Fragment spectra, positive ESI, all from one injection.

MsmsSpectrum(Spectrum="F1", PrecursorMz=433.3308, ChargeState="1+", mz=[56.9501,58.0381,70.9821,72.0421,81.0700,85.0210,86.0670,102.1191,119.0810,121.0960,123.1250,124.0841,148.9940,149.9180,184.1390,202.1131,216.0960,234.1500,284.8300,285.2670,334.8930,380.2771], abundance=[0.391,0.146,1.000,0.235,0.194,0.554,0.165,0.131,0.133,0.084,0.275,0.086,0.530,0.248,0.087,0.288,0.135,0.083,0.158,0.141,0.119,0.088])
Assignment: No confident formula. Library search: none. It comes off at 20.7 min.

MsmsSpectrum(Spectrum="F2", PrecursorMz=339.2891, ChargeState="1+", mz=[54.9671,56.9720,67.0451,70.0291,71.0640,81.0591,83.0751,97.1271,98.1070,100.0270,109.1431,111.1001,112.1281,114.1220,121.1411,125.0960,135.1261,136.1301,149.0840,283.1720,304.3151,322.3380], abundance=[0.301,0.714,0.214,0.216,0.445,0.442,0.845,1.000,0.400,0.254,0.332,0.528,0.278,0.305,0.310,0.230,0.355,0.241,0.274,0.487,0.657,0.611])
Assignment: No confident formula. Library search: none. It comes off at 20.7 min.

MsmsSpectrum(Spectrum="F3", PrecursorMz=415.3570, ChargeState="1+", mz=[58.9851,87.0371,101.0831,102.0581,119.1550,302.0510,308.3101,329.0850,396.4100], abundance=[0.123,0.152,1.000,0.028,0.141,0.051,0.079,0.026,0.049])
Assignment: Ion formula C28H47O2+; adduct and structure open. This scan alone may not settle the call. Some main peaks are unassigned, so the spectrum may be mixed. It comes off at 20.7 min.

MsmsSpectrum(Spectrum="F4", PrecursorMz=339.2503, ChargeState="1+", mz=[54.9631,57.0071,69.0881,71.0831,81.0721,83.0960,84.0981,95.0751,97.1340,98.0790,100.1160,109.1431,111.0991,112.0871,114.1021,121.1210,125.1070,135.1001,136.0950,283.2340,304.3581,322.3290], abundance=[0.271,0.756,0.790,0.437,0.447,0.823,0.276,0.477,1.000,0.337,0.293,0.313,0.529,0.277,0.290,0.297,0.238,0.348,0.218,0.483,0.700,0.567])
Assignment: No confident formula. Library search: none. It comes off at 20.6 min.

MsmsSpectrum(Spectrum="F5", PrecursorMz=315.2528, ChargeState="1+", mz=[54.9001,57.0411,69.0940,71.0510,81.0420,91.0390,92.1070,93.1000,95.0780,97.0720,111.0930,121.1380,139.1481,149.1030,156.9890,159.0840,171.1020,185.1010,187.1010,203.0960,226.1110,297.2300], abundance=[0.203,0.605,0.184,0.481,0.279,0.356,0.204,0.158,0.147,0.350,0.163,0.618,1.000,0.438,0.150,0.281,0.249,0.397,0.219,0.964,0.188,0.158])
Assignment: Ion formula probably C18H35O4+. It comes off at 20.6 min.

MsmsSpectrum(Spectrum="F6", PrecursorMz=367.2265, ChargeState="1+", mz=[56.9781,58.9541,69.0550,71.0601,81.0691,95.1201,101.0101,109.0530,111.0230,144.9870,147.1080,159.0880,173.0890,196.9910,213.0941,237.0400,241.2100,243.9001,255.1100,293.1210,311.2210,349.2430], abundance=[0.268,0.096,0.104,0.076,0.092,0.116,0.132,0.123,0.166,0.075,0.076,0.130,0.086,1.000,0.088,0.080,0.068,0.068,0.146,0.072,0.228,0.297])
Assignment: Ion formula probably C24H31O3+. It comes off at 20.7 min.

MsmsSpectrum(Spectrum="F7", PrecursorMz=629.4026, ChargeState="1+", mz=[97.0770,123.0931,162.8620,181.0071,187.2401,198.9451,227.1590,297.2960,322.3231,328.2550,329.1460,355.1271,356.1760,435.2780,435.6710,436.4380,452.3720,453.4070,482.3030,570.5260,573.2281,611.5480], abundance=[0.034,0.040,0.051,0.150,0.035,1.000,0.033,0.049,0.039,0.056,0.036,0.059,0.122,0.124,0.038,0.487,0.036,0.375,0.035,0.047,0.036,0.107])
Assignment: Ion formula C35H58NaO8+; adduct and structure open. This ion alone may not settle the call. It comes off at 20.7 min.

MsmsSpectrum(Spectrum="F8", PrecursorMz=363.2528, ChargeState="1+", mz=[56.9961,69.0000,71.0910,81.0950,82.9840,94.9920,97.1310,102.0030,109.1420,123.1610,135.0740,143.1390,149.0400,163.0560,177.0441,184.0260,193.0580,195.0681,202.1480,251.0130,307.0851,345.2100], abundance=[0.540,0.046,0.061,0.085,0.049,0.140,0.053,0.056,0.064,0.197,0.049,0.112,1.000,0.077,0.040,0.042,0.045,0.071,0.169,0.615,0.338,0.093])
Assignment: Ion formula probably C22H35O4+. It comes off at 20.7 min.

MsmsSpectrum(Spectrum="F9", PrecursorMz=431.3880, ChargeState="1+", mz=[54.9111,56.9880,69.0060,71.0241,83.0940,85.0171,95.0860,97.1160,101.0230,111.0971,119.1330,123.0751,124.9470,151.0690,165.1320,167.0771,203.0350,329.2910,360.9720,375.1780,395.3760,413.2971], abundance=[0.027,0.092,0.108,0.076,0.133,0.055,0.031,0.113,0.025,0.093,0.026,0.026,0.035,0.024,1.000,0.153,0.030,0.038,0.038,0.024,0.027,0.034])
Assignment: Ion formula C29H51O2+; adduct and structure open. This scan alone may not settle the call. Some main peaks are unassigned, so the spectrum may be mixed. It comes off at 20.7 min.

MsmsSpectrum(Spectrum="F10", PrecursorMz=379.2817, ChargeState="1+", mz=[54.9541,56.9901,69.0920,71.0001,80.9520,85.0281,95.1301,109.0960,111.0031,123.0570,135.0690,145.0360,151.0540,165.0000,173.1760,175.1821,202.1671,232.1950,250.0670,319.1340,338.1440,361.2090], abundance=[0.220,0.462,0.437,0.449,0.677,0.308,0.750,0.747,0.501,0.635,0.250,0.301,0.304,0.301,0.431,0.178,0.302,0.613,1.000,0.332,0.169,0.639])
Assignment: No confident formula. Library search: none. It comes off at 20.7 min.

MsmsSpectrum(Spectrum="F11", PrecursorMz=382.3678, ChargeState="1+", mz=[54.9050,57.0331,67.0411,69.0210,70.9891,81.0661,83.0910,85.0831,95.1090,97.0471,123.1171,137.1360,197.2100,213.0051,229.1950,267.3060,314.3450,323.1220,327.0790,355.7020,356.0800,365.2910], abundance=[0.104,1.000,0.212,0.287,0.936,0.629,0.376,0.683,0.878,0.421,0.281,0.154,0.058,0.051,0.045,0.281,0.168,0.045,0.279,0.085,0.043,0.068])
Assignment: Ion formula probably C24H48NO2+. Some main peaks are unassigned, so the spectrum may be mixed. It comes off at 20.7 min.

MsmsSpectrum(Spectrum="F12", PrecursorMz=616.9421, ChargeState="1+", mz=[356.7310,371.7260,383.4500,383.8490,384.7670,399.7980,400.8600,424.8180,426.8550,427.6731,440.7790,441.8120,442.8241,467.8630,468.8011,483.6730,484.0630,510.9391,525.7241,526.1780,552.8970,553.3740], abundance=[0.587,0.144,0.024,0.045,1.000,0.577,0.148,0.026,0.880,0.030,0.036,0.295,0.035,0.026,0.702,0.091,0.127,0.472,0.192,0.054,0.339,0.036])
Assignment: Reads as inorganic or metal-containing ion. It comes off at 20.7 min.

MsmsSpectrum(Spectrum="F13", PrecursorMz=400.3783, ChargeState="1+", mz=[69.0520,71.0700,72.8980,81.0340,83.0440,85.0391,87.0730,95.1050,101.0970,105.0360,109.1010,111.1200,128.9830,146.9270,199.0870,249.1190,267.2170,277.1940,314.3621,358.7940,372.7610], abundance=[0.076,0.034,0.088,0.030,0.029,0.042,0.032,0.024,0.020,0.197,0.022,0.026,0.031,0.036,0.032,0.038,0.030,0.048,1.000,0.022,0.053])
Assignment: Ion formula probably C24H50NO3+. It comes off at 20.7 min.

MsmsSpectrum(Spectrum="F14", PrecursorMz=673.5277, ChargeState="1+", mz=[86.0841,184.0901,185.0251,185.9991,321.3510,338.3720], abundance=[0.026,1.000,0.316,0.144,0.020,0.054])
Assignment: Ion formula C37H74N2O6P+; adduct and structure open. This scan alone may not settle the call. It comes off at 20.7 min.

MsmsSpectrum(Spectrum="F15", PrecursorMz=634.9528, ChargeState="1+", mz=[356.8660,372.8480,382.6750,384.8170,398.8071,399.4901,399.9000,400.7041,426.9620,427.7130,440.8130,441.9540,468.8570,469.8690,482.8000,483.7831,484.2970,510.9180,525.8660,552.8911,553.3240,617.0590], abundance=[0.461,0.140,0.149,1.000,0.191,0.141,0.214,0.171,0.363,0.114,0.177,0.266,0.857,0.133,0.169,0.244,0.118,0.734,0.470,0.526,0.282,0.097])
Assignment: Reads as inorganic or metal-containing ion. It comes off at 20.7 min.

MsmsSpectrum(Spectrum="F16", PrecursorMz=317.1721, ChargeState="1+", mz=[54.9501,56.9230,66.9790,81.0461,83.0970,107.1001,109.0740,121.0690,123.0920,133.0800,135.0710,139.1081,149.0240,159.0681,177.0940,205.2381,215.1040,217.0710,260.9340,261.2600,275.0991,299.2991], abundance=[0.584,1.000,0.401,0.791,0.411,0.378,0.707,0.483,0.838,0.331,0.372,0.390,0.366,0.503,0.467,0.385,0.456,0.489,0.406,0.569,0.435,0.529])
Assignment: Ion formula probably C17H26NaO4+. This ion alone may not settle the call. It comes off at 20.7 min.

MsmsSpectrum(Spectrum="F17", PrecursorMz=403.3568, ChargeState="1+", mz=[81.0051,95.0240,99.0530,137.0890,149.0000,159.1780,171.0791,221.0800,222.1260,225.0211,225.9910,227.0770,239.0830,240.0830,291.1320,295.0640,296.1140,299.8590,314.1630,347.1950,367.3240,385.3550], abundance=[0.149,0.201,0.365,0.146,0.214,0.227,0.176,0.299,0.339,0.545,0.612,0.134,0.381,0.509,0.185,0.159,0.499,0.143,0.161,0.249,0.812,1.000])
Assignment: No confident formula. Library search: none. It comes off at 20.7 min.

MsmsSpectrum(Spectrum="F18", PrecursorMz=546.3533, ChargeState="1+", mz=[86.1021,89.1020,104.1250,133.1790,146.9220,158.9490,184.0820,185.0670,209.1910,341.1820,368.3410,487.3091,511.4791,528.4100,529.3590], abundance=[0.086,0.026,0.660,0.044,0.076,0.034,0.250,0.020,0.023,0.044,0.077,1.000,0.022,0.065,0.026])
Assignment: Ion formula probably C26H54NNaO7P+. Some main peaks are unassigned, so the spectrum may be mixed. It comes off at 20.7 min.

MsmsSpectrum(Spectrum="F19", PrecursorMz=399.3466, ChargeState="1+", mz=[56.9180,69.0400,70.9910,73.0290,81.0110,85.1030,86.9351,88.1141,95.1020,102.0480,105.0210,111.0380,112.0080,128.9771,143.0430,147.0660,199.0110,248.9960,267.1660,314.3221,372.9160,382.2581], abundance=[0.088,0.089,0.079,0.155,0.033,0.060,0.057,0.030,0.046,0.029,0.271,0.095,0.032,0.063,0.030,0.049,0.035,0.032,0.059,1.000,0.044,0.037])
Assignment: Ion formula probably C24H47O4+. Some main peaks are unassigned, so the spectrum may be mixed. It comes off at 20.7 min.

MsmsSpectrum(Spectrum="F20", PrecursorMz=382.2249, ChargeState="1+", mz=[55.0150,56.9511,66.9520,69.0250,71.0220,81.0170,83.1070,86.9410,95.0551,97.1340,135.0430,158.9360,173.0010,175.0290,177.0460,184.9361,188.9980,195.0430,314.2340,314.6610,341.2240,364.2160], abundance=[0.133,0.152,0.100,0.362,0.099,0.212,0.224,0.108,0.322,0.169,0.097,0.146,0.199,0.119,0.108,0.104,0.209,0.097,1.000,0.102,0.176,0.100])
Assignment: No confident formula. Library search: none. It comes off at 20.6 min.

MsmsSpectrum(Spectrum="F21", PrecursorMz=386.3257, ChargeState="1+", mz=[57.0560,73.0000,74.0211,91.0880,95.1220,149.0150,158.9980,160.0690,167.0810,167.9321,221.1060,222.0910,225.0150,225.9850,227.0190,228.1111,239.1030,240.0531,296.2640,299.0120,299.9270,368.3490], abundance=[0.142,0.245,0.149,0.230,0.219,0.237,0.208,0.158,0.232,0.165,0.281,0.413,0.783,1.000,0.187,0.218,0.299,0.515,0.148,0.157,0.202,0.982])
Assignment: No confident formula. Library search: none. It comes off at 20.7 min.

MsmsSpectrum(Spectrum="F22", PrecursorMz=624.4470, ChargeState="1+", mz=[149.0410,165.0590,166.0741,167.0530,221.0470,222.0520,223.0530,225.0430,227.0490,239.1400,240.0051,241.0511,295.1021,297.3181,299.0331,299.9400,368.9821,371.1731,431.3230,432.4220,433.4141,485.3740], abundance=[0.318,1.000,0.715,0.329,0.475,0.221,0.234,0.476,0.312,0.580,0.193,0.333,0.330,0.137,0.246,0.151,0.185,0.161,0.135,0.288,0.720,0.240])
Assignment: Ion formula C35H62NO8+; adduct and structure open. This scan alone may not settle the call. It comes off at 20.7 min.

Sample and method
Organism or sample type: Homo sapiens
Mass spectrometer: Orbitrap Eclipse
Study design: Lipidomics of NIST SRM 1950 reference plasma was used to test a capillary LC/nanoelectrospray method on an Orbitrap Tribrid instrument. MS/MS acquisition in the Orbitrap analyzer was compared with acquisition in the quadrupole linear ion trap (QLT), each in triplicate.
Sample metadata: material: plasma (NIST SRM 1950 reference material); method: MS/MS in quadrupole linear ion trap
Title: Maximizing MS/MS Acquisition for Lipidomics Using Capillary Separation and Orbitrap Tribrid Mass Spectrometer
Keywords: lipidomics, nanoLC, tribrid instrument
